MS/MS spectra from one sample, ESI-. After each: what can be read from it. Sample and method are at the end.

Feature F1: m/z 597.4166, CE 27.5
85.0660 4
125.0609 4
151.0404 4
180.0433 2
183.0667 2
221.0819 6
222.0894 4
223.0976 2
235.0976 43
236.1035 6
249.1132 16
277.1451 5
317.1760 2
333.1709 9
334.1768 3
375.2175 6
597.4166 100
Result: Tentative composition C37H57O6-. Confidence 0.51.
Annotated peaks: 597.4166: C37H57O6- precursor | 375.2175: C22H31O5- | 333.1709: C19H25O5- | 317.1760: C19H25O4- | 277.1451: C16H21O4- | 249.1132: C14H17O4- | 235.0976: C13H15O4- | 223.0976: C12H15O4- | 222.0894: C12H14O4-• | 221.0819: C12H13O4- | 183.0667: C9H11O4- | 151.0404: C8H7O3- | 125.0609: C7H9O2- | 85.0660: C5H9O-

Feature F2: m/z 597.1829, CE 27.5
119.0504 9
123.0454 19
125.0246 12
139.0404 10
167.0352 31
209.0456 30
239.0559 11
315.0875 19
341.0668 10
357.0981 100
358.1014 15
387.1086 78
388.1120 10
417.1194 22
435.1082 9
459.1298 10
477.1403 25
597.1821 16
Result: Tentatively Phloretin + C-Hex, C-Hex, O=C(CCc1ccc(O)cc1)c1c(O)c(C2OC(CO)C(O)C(O)C2O)c(O)c(C2OC(CO)C(O)C(O)C2O)c1O (C27H34O15, [M-H]-). Confidence 0.53.
Structure candidates for C27H34O15 [M-H]-, most likely first: Phloretin + C-Hex, C-Hex, O=C(CCc1ccc(O)cc1)c1c(O)c(C2OC(CO)C(O)C(O)C2O)c(O)c(C2OC(CO)C(O)C(O)C2O)c1O: 0.53 | none of these: 0.47
Annotated peaks: 597.1821: C27H33O15- precursor | 477.1403: C23H25O11- | 459.1298: C23H23O10- | 435.1082: C24H19O8- | 417.1194: C21H21O9- | 387.1086: C20H19O8- | 357.0981: C19H17O7- | 341.0668: C18H13O7- | 315.0875: C17H15O6- | 239.0559: C11H11O6- | 209.0456: C10H9O5- | 167.0352: C8H7O4- | 139.0404: C7H7O3- | 125.0246: C6H5O3- | 123.0454: C7H7O2- | 119.0504: C8H7O-

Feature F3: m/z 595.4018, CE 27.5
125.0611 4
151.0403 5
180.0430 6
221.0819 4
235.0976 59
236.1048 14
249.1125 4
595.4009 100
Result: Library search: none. Tentative formulas, best first: C37H55O6- (95% of fragment height). By mass alone: 125.0611 C7H9O2-.

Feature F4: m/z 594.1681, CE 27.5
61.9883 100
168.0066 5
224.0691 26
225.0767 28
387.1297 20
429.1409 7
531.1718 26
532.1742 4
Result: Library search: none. Tentative formulas, best first: C34H29NO7P- (96% of fragment height).

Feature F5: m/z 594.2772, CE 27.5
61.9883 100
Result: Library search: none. Tentative formulas, best first: C26H44NO14- (100% of fragment height); C27H48NO9S2- (100% of fragment height).

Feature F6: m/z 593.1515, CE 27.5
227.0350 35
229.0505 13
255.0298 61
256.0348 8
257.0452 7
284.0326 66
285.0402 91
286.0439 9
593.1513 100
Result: [M-H]- of C27H30O15; a weak lead is kaempferol-3-O-rutinoside, CC1OC(OCC2OC(Oc3c(-c4ccc(O)cc4)oc4cc(O)cc(O)c4c3=O)C(O)C(O)C2O)C(O)C(O)C1O or something close to it. Likely class: Flavonoids. Confidence 0.67.
Structure candidates for C27H30O15 [M-H]-, most likely first: kaempferol-3-O-rutinoside, CC1OC(OCC2OC(Oc3c(-c4ccc(O)cc4)oc4cc(O)cc(O)c4c3=O)C(O)C(O)C2O)C(O)C(O)C1O: 0.67 | Kaempferol-3-O-glucoside-3''-rhamnoside, CC1OC(OC2C(O)C(CO)OC(Oc3c(-c4ccc(O)cc4)oc4cc(O)cc(O)c4c3=O)C2O)C(O)C(O)C1O: 0.03 | Kaempferol-7-O-neohesperidoside, CC1OC(OC2C(Oc3c(-c4ccc(O)cc4)oc4cc(O)cc(O)c4c3=O)OC(CO)C(O)C2O)C(O)C(O)C1O: 0.03 | none of these: 0.27
Annotated peaks: 593.1513: C27H29O15- precursor | 285.0402: C15H9O6- | 284.0326: C15H8O6-• | 257.0452: C14H9O5- | 229.0505: C13H9O4- | 227.0350: C13H7O4-

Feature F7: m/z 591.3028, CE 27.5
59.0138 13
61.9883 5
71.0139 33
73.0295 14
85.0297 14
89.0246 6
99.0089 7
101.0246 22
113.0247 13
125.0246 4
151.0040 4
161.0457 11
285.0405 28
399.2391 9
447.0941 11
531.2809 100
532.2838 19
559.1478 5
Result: Likely formula C26H44O11 ([M+CH3COO]-, ion C28H47O13-). Confidence 0.76.
Annotated peaks: 531.2809: C26H43O11- loss of C2H4O2 | 399.2391: C21H35O7- | 285.0405: C15H9O6- | 161.0457: C6H9O5- | 125.0246: C6H5O3- | 113.0247: C5H5O3- | 101.0246: C4H5O3- | 99.0089: C4H3O3- | 89.0246: C3H5O3- | 85.0297: C4H5O2- | 73.0295: C3H5O2- | 71.0139: C3H3O2- | 59.0138: C2H3O2-

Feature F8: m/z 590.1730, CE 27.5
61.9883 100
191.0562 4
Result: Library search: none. Tentative formulas, best first: C25H36NO11S2- (89% of fragment height).

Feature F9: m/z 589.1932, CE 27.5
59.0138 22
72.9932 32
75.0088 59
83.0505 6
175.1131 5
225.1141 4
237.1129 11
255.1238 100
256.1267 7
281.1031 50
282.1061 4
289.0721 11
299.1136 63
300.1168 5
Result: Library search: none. Tentative formulas, best first: C29H33O13- (100% of fragment height). The first would be C29H34O13 as [M-H]-. Under C29H33O13-: assigned ions: 299.1136 C14H19O7-, 289.0721 C15H13O6-, 281.1031 C14H17O6-, 255.1238 C13H19O5-, 237.1129 C13H17O4-, 225.1141 C12H17O4-, 175.1131 C12H15O-, 83.0505 C5H7O-, 75.0088 C2H3O3-, 72.9932 C2HO3-, 59.0138 C2H3O2-.

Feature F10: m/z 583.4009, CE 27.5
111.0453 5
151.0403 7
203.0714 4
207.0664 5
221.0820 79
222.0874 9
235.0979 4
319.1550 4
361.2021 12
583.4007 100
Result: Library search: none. Tentative formulas, best first: C36H55O6- (88% of fragment height). The first would be C36H56O6 as [M-H]-. Under C36H55O6-: main product ions: 361.2021 C21H29O5-, 319.1550 C18H23O5-, 235.0979 C13H15O4-, 221.0820 C12H13O4-, 207.0664 C11H11O4-, 203.0714 C12H11O3-, 151.0403 C8H7O3-, 111.0453 C6H7O2-.

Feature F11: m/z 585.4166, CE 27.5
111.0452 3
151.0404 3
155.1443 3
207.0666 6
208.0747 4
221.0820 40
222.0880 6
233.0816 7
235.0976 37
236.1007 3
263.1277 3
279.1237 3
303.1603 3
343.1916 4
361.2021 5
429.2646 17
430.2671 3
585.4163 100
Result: Tentative composition C36H57O6-. Confidence 0.68.
Annotated peaks: 585.4163: C36H57O6- precursor | 429.2646: C26H37O5- | 361.2021: C21H29O5- | 343.1916: C21H27O4- | 303.1603: C18H23O4- | 279.1237: C15H19O5- | 235.0976: C13H15O4- | 233.0816: C13H13O4- | 221.0820: C12H13O4- | 208.0747: C11H12O4-• | 207.0666: C11H11O4- | 155.1443: C10H19O- | 151.0404: C8H7O3- | 111.0452: C6H7O2-

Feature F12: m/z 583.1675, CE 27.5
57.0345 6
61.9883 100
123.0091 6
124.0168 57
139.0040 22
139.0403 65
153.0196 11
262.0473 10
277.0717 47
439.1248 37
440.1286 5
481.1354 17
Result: The ion is C26H31O15-. Confidence 0.99.
Annotated peaks: 481.1354: C22H25O12- | 439.1248: C20H23O11- | 277.0717: C14H13O6- | 153.0196: C7H5O4- | 139.0403: C7H7O3- | 124.0168: C6H4O3-• | 57.0345: C3H5O-

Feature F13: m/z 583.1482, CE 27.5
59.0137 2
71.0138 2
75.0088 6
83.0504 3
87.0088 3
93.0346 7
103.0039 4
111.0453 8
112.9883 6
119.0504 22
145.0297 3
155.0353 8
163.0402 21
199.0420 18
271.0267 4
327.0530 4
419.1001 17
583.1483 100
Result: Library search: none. No formula scored well. By mass alone: 155.0353 C7H7O4-, 111.0453 C6H7O2-, 103.0039 C3H3O4-, 93.0346 C6H5O-, 87.0088 C3H3O3-, 83.0504 C5H7O-, 75.0088 C2H3O3-, 71.0138 C3H3O2-, 59.0137 C2H3O2-.

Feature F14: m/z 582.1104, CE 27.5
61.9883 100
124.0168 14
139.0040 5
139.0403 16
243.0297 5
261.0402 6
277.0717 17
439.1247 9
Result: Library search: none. Tentative formulas, best first: C16H30N3O16P2- (96% of fragment height). Under C16H30N3O16P2-: fragment formulas: 261.0402 C13H9O6-, 243.0297 C13H7O5-, 139.0403 C7H7O3-, 124.0168 C2H7NO3P-.

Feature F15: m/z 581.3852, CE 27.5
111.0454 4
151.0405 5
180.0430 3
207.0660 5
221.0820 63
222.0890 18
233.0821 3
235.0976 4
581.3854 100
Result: Tentative composition C36H53O6-. Confidence 0.52.
Annotated peaks: 581.3854: C36H53O6- precursor | 235.0976: C13H15O4- | 233.0821: C13H13O4- | 221.0820: C12H13O4- | 207.0660: C11H11O4- | 151.0405: C8H7O3- | 111.0454: C6H7O2-

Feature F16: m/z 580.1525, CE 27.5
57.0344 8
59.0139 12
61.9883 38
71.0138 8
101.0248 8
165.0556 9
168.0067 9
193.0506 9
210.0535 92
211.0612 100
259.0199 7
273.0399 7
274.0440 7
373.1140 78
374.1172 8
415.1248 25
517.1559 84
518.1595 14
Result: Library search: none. No formula scored well. By mass alone: 101.0248 C4H5O3-, 71.0138 C3H3O2-, 59.0139 C2H3O2-, 57.0344 C3H5O-.

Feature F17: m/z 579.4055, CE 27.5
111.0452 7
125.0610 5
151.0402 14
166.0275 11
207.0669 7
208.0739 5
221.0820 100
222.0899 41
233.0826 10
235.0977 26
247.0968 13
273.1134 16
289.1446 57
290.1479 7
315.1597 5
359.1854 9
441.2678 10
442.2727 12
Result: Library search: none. Tentative formulas, best first: C37H55O5- (87% of fragment height). The first would be C37H56O5 as [M-H]-. Under C37H55O5-: main product ions: 359.1854 C21H27O5-, 315.1597 C19H23O4-, 289.1446 C17H21O4-, 273.1134 C16H17O4-, 235.0977 C13H15O4-, 233.0826 C13H13O4-, 221.0820 C12H13O4-, 207.0669 C11H11O4-, 151.0402 C8H7O3-, 125.0610 C7H9O2-, 111.0452 C6H7O2-.

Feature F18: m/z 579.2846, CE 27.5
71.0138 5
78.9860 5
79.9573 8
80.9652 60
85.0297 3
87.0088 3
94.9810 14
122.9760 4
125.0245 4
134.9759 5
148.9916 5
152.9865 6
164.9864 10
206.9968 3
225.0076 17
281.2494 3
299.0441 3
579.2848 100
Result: Probably SQMG 18:2, C27H48O11S, as [M-H]-. Confidence 0.85.
Annotated peaks: 579.2848: C27H47O11S- precursor | 299.0441: C9H15O9S- | 281.2494: C18H33O2- | 225.0076: C6H9O7S- | 206.9968: C6H7O6S- | 164.9864: C4H5O5S- | 152.9865: C3H5O5S- | 148.9916: C4H5O4S- | 134.9759: C3H3O4S- | 125.0245: C6H5O3- | 122.9760: C2H3O4S- | 94.9810: CH3O3S- | 87.0088: C3H3O3- | 85.0297: C4H5O2- | 80.9652: HO3S- | 78.9860: CH3O2S- | 71.0138: C3H3O2-

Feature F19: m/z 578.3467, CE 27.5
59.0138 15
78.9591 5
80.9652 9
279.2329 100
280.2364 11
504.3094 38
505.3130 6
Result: Tentatively the lipid LPC 18:2 (C26H50NO7P, [M+CH3COO]-). Confidence 0.50.
Annotated peaks: 504.3094: C25H47NO7P- loss of C3H6O2 | 279.2329: C18H31O2- | 78.9591: O3P- | 59.0138: C2H3O2-

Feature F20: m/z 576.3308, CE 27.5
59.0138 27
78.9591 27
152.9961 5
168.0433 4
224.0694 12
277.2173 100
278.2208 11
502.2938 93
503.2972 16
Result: Likely formula C26H48NO7P ([M+CH3COO]-, ion C28H51NO9P-). Likely class: Glycerophospholipids. Confidence 0.85.
Annotated peaks: 502.2938: C25H45NO7P- loss of C3H6O2 | 277.2173: C18H29O2- | 224.0694: C7H15NO5P- | 168.0433: C4H11NO4P- | 152.9961: C3H6O5P- | 78.9591: O3P- | 59.0138: C2H3O2-

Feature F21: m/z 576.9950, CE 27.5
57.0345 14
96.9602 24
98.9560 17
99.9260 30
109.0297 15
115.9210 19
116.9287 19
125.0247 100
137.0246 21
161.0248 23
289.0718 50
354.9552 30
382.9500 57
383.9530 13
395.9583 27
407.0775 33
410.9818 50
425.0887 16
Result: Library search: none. No formula scored well. By mass alone: 125.0247 C6H5O3-, 109.0297 C6H5O2-, 57.0345 C3H5O-.

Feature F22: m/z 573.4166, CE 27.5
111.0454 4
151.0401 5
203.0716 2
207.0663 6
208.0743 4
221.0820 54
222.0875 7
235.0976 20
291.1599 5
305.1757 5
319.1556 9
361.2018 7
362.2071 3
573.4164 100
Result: Tentative composition C35H57O6-. Confidence 0.57.
Annotated peaks: 573.4164: C35H57O6- precursor | 361.2018: C21H29O5- | 319.1556: C18H23O5- | 305.1757: C18H25O4- | 291.1599: C17H23O4- | 235.0976: C13H15O4- | 221.0820: C12H13O4- | 207.0663: C11H11O4- | 203.0716: C12H11O3- | 151.0401: C8H7O3- | 111.0454: C6H7O2-

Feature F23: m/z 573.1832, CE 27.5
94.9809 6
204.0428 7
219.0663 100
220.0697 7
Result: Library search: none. Tentative formulas, best first: C26H29N4O11- (89% of fragment height).

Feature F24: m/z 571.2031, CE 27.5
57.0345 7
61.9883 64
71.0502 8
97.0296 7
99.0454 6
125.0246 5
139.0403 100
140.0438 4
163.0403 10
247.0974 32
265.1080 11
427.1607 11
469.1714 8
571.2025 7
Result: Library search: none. Tentative formulas, best first: C27H31N4O10- (100% of fragment height). Losses from the precursor: C12H20O10 to 247.0974. By mass alone: 139.0403 C7H7O3-, 125.0246 C6H5O3-, 99.0454 C5H7O2-, 97.0296 C5H5O2-, 71.0502 C4H7O-, 57.0345 C3H5O-.

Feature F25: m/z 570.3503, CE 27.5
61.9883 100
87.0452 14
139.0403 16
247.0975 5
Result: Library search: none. Tentative formulas, best first: C26H52NO12- (80% of fragment height). By mass alone: 139.0403 C7H7O3-, 87.0452 C4H7O2-.

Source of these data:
Study organism: Hypericum longistylum
Instrument: Q Exactive
Project: Reference metabolome of Hypericum longistylum, several tissues, redundant spectra removed
